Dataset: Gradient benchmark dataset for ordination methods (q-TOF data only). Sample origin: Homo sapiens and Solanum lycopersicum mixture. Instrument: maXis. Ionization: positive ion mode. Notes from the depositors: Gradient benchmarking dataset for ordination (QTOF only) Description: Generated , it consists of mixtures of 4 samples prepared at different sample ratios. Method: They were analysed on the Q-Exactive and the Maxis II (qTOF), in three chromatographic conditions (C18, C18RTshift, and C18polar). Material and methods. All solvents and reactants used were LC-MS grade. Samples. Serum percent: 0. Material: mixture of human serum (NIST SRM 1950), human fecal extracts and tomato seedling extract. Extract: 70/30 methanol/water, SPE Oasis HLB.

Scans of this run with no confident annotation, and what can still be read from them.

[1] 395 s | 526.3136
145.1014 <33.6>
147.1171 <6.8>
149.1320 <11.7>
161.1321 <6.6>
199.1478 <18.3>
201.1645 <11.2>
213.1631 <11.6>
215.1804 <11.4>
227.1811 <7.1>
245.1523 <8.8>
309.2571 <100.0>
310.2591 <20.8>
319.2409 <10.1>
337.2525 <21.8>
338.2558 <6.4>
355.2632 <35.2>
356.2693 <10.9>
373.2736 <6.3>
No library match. No confident formula. Low-mass fragments fit 161.1321 C12H17+, 149.1320 C11H17+, 147.1171 C11H15+, 145.1014 C11H13+.

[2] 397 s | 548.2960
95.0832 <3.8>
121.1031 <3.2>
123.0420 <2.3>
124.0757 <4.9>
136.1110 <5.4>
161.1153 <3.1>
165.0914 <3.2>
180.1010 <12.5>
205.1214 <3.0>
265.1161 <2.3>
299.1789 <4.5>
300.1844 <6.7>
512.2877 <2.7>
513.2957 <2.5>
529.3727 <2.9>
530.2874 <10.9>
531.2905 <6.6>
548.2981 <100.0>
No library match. No confident formula. Mass differences fit H2O to 530.2874. Low-mass fragments fit 165.0914 C10H13O2+, 124.0757 C7H10NO+.

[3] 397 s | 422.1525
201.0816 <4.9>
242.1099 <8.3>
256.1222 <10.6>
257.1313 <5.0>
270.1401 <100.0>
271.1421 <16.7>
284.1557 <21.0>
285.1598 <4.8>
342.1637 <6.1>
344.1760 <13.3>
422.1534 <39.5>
Tentatively CC(C)c1nc(N(C)S(C)(=O)=O)nc(-c2ccc(F)cc2)c1C=CC1OCCO1 or a related isomer (C20H24FN3O4S, [M+H]+).
Annotated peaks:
  201.0816 C12H10FN2+
  256.1222 C12H17FN2O3+•
  257.1313 C12H21N2O2S+
  270.1401 C16H17FN3+
  284.1557 C17H19FN3+
  344.1760 C19H23FN3O2+
  422.1534 precursor

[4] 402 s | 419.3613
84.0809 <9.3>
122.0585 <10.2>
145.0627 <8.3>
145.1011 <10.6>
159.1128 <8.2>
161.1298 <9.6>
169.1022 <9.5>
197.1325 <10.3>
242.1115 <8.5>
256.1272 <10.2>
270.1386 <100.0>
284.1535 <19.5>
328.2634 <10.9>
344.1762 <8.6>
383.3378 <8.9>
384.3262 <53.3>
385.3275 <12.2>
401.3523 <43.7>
Ion formula probably C26H47N2O2+. A better scan would help confirm this. Much of the strong signal is not assigned to this ion.

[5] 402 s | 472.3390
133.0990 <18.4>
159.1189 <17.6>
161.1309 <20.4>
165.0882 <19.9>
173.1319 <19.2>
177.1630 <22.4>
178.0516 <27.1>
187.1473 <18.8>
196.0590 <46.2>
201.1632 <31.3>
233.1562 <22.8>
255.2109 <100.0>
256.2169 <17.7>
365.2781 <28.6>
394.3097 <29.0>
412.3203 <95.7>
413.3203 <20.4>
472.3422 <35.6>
Ion formula C29H46NO4+; adduct and structure open. A better scan would help confirm this.

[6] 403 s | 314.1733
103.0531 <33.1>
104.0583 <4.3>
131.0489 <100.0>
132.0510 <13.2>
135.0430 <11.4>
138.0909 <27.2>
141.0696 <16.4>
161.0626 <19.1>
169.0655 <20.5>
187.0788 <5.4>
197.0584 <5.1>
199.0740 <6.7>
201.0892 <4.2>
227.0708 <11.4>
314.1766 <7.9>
Ion formula C19H24NO3+; adduct and structure open. Likely class: Benzodioxoles. A better scan would help confirm this.
Annotated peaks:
  103.0531 C8H7+
  131.0489 C9H7O+
  135.0430 C8H7O2+
  138.0909 C8H12NO+
  141.0696 C11H9+
  197.0584 C13H9O2+
  227.0708 C14H11O3+
  314.1766 precursor

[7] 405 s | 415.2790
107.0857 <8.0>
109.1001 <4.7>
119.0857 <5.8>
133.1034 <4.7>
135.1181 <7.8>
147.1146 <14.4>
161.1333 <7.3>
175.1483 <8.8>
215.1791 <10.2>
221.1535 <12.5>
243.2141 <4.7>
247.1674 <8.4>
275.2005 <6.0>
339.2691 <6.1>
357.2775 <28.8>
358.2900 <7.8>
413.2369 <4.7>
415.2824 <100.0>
Likely ChenoDeoxyCholic acid, CC(CCC(=O)O)C1CCC2C3C(O)CC4CC(O)CCC4(C)C3CCC12C or a close isomer (C24H40O4, [M+Na]+).
Chance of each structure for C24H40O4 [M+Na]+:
  Deoxycholic acid, CC(CCC(=O)O)C1CCC2C3CCC4CC(O)CCC4(C)C3CC(O)C12C, p=30%
  ChenoDeoxyCholic acid, CC(CCC(=O)O)C1CCC2C3C(O)CC4CC(O)CCC4(C)C3CCC12C, p=6%
  CC(CCC(=O)O)C1CCC2C3CCC4CC(O)CCC4(C)C3C(O)CC12C, p=5%
  Hyodeoxycholic acid, CC(CCC(=O)O)C1CCC2C3CC(O)C4CC(O)CCC4(C)C3CCC12C, p=3%
  something else, p=56%
Annotated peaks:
  107.0857 C8H11+
  109.1001 C8H13+
  119.0857 C9H11+
  175.1483 C13H19+
  215.1791 C16H23+
  221.1535 C14H21O2+
  247.1674 C14H24NaO2+
  275.2005 C18H27O2+
  339.2691 C24H35O+
  357.2775 C24H37O2+
  415.2824 precursor

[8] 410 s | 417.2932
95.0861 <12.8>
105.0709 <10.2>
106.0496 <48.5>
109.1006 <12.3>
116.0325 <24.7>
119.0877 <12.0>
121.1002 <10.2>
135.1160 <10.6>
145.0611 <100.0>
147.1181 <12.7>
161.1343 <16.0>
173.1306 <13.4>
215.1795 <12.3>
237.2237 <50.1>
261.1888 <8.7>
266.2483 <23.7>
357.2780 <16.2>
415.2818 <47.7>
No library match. No confident formula. Low-mass fragments fit 135.1160 C10H15+, 109.1006 C8H13+, 106.0496 C3H8NO3+, 95.0861 C7H11+.

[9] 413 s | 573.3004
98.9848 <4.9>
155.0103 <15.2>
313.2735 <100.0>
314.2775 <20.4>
Probably LPI 16:0, C25H49O12P, as [M+H]+.
Annotated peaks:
  98.9848 H4O4P+
  155.0103 C3H8O5P+
  313.2735 C19H37O3+

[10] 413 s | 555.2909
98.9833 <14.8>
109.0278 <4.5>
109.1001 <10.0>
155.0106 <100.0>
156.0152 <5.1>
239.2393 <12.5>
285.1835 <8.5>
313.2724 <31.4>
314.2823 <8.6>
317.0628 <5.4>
Probably LPI 16:0, C25H49O12P, as [M+H-H2O]+.
Annotated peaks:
  98.9833 H4O4P+
  109.0278 C6H5O2+
  109.1001 C8H13+
  155.0106 C3H8O5P+
  285.1835 C19H25O2+
  313.2724 C19H37O3+
  317.0628 C9H18O10P+

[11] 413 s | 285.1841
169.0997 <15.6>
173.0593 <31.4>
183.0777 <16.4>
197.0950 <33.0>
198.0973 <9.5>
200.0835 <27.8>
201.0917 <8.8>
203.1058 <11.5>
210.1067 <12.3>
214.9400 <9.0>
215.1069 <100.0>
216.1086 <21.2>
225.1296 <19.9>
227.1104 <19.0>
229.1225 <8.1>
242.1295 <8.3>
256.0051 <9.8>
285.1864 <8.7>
Ion formula probably C19H25O2+. May be an in-source fragment.
Annotated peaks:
  173.0593 C11H9O2+
  197.0950 C14H13O+
  200.0835 C13H12O2+•
  203.1058 C13H15O2+
  215.1069 C14H15O2+
  229.1225 C15H17O2+
  285.1864 precursor

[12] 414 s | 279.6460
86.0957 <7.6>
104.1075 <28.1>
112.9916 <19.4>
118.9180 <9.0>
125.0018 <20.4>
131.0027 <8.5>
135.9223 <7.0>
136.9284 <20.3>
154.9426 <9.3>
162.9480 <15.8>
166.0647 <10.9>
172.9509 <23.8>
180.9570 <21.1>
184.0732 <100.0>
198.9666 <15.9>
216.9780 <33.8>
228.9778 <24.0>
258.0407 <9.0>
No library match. No confident formula.

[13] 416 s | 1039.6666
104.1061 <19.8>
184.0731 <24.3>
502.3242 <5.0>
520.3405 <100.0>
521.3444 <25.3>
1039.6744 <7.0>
Ion formula probably C52H101N2O14P2+. Much of the strong signal is not assigned to this ion.

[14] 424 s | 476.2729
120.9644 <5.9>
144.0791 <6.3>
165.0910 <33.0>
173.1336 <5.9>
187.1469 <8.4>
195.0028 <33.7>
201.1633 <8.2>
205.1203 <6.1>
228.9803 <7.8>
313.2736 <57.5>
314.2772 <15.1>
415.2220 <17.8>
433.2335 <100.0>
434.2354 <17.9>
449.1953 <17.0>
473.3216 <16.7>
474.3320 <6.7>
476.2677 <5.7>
A weak lead: LPE 16:0, C21H44NO7P, [M+Na]+.
Annotated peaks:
  165.0910 C10H13O2+
  187.1469 C14H19+
  195.0028 C3H9NaO6P+
  201.1633 C15H21+
  313.2736 C19H37O3+
  415.2220 C19H37NaO6P+
  433.2335 C19H39NaO7P+

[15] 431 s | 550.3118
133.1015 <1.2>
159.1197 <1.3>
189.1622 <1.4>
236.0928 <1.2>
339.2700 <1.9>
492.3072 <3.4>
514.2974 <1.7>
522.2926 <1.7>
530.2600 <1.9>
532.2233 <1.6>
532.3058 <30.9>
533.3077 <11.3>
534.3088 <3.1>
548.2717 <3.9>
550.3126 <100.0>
Ion formula C31H45NNaO6+; adduct and structure open. A better scan would help confirm this.

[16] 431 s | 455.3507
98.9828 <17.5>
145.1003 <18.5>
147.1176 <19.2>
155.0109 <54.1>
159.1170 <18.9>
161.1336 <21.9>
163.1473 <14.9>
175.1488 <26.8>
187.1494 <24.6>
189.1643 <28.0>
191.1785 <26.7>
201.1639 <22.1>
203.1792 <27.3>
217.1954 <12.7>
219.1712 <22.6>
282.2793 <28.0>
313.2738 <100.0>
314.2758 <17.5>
Ion formula C30H47O3+; adduct and structure open. A better scan would help confirm this.
Chance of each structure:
  Triptotriterpenic acid A, CC1(C(=O)O)CC(O)C2(C)CCC3(C)C(=CCC4C5(C)CCC(O)C(C)(C)C5CCC43C)C2C1 as [M+H-H2O]+, p=7%
  Abruslactone A, CC12CC(OC1=O)C1(C)CCC3(C)C(=CCC4C5(C)CCC(O)C(C)(C)C5CCC43C)C1C2 as [M+H]+, p=3%
  something else, p=90%
Annotated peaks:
  145.1003 C11H13+
  147.1176 C11H15+
  159.1170 C12H15+
  163.1473 C12H19+
  175.1488 C13H19+
  189.1643 C14H21+
  191.1785 C14H23+
  201.1639 C15H21+
  203.1792 C15H23+
  217.1954 C16H25+
  313.2738 C19H37O3+

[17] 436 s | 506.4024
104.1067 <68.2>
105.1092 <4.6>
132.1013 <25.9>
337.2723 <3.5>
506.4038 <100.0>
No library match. Formula candidates: C27H56NO7+, score 0.82. Low-mass fragments fit 104.1067 C5H14NO+.

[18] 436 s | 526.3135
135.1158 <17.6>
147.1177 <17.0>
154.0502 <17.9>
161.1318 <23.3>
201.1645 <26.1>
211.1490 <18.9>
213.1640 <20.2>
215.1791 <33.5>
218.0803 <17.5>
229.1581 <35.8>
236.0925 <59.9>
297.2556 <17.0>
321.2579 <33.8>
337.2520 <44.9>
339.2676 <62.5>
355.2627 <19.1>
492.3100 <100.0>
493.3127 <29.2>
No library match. No confident formula. Low-mass fragments fit 161.1318 C12H17+, 154.0502 C7H8NO3+.

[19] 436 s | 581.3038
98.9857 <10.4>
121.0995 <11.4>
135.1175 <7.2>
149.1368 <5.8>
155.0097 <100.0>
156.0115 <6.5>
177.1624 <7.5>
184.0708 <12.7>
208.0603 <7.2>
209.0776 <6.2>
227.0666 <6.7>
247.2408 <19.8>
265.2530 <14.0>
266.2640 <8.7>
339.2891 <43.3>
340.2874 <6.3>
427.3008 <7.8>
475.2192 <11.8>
Ion C27H50O11P+, likely [M+H-H2O]+ of C27H51O12P; structure open. Likely class: Glycerophospholipids. A better scan would help confirm this.
Annotated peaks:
  135.1175 C10H15+
  155.0097 C3H8O5P+
  227.0666 C7H16O6P+
  247.2408 C18H31+
  265.2530 C18H33O+
  339.2891 C21H39O3+

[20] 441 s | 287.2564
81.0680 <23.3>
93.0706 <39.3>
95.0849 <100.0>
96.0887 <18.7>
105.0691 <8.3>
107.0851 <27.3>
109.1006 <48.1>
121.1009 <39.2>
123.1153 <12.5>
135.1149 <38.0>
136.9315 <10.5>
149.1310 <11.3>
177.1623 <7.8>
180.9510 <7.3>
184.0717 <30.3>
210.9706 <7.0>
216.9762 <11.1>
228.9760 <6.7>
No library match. No confident formula.

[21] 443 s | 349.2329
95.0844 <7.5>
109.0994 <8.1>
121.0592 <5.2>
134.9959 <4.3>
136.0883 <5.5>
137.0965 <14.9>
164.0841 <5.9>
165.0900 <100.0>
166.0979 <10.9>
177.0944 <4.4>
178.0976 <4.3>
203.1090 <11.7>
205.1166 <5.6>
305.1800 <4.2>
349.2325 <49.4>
Ion C19H34NaO4+, likely [M+Na]+ of C19H34O4; structure open. Likely class: Fatty Acyls. This ion alone may not settle the call.
Annotated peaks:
  95.0844 C7H11+
  137.0965 C9H13O+
  165.0900 C10H13O2+
  166.0979 C10H14O2+•
  349.2325 precursor

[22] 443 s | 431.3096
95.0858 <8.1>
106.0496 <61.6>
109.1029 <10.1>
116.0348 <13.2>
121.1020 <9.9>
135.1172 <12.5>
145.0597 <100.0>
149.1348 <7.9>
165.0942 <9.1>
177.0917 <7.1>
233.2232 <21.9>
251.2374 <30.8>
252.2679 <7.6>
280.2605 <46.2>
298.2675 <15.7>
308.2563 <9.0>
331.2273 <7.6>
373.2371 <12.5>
Tentatively N-3-hydroxy-13-methyl-hexadecanoyl glycyl-serine, CC(C)CCCCCCCCCCCC(O)CC(=O)NCC(=O)NC(CO)C(=O)O or a related isomer (C22H42N2O6, [M+H]+).
Chance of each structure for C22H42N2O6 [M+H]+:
  N-3-hydroxy-13-methyl-hexadecanoyl glycyl-serine, CC(C)CCCCCCCCCCCC(O)CC(=O)NCC(=O)NC(CO)C(=O)O, p=62%
  CCCCCCCCCCCCCCC(O)CC(=O)NCC(=O)NC(CO)C(=O)O (in silico), p=4%
  something else, p=34%
Annotated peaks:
  95.0858 C7H11+
  106.0496 C3H8NO3+
  116.0348 C4H6NO3+
  135.1172 C10H15+
  145.0597 C5H9N2O3+
  177.0917 C11H13O2+
  251.2374 C17H31O+
  252.2679 C17H34N+
  331.2273 C21H31O3+

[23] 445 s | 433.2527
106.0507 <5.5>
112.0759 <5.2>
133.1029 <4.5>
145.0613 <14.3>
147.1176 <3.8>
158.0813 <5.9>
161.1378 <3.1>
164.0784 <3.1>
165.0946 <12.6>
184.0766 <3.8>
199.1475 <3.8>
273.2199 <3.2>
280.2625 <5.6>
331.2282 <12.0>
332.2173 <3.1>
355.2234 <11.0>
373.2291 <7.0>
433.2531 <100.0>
Ion formula probably C23H38NaO6+. A better scan would help confirm this.

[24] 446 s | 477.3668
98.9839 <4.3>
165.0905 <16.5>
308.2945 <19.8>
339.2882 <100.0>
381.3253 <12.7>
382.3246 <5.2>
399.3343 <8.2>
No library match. Formula candidates: C28H49N2O4+, score 0.26.

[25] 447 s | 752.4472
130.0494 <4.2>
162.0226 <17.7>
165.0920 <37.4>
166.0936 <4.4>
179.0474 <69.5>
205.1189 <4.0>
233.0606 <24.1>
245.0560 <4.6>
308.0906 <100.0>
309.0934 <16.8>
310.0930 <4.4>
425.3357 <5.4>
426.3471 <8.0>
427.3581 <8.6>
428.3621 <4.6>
Ion C39H66N3O9S+, likely [M+H]+ of C39H65N3O9S; structure open.
Annotated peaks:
  130.0494 C5H8NO3+
  162.0226 C5H8NO3S+
  233.0606 C4H13N2O9+
  425.3357 C24H45N2O4+
  426.3471 C27H44N3O+
  428.3621 C27H46N3O+
